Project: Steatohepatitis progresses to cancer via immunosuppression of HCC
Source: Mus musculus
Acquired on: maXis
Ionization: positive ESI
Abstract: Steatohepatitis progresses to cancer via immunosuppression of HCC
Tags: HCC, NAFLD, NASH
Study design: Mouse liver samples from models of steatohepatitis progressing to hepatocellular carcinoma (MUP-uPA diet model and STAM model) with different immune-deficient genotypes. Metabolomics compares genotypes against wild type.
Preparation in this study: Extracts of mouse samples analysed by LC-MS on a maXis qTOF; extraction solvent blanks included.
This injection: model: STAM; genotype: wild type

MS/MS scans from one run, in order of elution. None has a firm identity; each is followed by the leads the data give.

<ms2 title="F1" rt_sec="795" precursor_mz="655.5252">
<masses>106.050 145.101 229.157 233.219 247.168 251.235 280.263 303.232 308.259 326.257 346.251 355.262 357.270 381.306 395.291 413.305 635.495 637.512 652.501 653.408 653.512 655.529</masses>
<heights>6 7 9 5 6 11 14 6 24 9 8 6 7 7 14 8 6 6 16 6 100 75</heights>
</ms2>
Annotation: Likely formula C37H70N2O7 ([M+H]+, ion C37H71N2O7+).

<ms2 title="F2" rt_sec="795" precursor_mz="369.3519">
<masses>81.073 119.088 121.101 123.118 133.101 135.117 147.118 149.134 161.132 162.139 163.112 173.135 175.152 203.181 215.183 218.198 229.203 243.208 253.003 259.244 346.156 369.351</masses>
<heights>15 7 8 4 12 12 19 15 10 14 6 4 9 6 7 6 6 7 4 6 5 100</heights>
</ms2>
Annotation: Ion formula C27H45+; adduct and structure open.

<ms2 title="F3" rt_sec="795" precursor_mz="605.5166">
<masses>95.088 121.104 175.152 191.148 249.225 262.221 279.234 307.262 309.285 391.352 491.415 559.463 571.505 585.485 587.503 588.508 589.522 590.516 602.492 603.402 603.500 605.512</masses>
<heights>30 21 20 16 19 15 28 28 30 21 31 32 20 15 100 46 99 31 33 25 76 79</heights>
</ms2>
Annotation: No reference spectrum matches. Tentative formulas, best first: C38H69O5+, score 0.57. The first would be C38H68O5 as [M+H]+. Assuming C38H69O5+: assigned ions: 587.503 C38H67O4+, 279.234 C18H31O2+.

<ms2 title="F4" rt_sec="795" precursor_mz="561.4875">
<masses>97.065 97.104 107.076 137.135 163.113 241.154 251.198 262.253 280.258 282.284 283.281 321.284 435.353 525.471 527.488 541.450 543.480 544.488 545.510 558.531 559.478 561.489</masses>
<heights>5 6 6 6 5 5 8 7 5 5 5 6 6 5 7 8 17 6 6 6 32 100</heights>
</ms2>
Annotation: Tentative composition C36H65O4+. A better scan would help confirm this.

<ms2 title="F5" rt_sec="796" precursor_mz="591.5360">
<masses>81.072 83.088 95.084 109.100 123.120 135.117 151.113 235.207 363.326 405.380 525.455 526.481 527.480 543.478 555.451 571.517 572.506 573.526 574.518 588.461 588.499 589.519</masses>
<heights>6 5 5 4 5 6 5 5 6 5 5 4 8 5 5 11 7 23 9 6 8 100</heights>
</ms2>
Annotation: Tentative composition C38H71O4+.

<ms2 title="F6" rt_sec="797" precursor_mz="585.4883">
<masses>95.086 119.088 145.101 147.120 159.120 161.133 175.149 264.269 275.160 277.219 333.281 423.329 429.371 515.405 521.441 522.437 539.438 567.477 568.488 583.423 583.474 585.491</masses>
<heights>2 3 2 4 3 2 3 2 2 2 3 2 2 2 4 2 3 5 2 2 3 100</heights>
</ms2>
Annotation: Tentative composition C38H65O4+.

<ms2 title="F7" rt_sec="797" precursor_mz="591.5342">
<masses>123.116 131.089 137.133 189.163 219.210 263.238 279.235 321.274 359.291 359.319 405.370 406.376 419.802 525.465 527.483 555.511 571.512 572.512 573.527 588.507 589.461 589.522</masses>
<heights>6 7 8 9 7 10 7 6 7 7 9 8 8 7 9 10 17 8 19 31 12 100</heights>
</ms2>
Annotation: Ion formula C38H71O4+; adduct and structure open.

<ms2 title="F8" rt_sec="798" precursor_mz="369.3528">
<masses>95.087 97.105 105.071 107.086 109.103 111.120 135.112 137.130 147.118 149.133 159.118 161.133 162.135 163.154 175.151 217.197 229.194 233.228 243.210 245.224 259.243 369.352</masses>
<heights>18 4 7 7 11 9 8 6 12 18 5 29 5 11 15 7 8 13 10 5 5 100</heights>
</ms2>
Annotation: Tentative composition C27H45+.

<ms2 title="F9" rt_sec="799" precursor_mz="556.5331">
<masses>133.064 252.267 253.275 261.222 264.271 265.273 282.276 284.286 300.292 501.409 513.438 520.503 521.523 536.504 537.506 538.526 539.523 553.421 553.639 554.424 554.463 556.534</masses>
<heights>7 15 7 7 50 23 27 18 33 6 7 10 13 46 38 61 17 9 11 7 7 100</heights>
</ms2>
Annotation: Tentative composition C34H70NO4+. A better scan would help confirm this.

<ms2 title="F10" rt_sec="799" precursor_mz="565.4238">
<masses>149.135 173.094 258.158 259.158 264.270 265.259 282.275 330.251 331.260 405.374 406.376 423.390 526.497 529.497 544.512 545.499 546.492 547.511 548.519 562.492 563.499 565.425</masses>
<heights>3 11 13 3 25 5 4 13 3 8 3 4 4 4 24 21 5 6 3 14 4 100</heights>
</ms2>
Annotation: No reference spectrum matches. No confident formula.

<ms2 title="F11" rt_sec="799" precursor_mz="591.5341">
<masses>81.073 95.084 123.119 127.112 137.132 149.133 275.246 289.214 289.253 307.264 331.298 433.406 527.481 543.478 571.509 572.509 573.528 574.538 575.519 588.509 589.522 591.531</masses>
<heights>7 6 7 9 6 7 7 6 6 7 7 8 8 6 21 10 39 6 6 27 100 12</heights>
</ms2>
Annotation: Ion formula C38H71O4+; adduct and structure open.

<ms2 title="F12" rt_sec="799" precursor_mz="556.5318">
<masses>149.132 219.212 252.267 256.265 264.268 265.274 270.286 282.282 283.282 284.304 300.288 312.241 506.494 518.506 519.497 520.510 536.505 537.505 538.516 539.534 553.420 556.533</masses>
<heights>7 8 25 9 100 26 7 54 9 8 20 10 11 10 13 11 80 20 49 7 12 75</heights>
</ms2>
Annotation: Ion formula C34H70NO4+; adduct and structure open. A better scan would help confirm this.

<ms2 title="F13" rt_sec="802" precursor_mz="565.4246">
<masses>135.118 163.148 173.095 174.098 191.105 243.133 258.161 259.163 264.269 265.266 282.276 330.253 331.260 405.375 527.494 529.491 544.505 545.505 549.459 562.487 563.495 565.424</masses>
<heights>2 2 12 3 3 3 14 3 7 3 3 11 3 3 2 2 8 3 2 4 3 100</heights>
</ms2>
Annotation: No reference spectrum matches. No confident formula. Fragments with one fitting formula: 163.148 C12H19+, 135.118 C10H15+.

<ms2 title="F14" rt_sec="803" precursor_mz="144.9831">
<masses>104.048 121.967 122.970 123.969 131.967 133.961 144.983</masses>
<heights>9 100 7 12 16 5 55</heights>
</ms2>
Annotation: Likely inorganic or metal-containing ion. Confidence 0.80.

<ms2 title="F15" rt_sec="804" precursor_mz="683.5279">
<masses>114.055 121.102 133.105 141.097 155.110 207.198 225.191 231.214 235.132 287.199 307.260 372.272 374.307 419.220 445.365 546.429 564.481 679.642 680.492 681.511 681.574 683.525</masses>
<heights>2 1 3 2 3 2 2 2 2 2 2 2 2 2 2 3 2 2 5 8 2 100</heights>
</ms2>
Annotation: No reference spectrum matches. No confident formula. Fragments with one fitting formula: 121.102 C9H13+, 114.055 C5H8NO2+.

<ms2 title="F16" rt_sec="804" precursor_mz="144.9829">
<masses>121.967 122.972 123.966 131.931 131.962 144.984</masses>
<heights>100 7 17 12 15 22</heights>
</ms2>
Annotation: Ion formula C5H2N2NaS+; adduct and structure open. A better scan would help confirm this. Some main peaks are unassigned, so the spectrum may be mixed.

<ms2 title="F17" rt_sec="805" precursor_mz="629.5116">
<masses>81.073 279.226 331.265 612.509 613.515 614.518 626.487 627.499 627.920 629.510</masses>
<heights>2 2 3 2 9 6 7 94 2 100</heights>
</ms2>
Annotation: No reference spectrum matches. Tentative formulas, best first: C35H69N2O7+, score 0.08.

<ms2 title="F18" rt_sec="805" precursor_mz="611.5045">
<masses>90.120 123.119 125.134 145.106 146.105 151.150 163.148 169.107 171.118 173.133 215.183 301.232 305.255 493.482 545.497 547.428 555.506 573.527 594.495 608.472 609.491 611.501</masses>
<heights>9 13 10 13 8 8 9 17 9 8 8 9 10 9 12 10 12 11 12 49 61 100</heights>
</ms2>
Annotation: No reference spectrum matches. No confident formula. Fragments with one fitting formula: 173.133 C13H17+, 171.118 C13H15+, 163.148 C12H19+, 125.134 C9H17+.

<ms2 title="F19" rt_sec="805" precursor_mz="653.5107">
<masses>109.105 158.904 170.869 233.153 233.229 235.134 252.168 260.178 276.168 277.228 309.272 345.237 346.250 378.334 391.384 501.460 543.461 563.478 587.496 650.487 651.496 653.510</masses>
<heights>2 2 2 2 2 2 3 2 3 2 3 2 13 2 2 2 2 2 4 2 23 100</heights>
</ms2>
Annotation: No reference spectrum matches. No confident formula.

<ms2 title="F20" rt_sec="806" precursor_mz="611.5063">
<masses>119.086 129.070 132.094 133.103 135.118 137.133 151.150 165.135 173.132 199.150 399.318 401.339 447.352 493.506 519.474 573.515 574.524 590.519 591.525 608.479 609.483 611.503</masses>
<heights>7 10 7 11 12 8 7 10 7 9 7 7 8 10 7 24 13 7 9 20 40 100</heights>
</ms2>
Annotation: Tentative composition C40H67O4+. A better scan would help confirm this.

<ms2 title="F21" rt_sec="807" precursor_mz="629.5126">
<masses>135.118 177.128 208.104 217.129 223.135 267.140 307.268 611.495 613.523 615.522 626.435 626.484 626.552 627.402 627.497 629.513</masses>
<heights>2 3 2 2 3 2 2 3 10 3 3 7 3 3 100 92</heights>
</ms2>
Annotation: Tentative composition C40H69O5+. A better scan would help confirm this.

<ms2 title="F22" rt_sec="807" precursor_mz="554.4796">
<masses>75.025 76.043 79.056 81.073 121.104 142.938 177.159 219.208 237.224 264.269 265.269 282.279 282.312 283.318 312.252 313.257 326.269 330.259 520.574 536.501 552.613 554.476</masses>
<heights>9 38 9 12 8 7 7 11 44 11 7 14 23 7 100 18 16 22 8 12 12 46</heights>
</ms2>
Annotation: Tentative composition C33H64NO5+. A better scan would help confirm this.
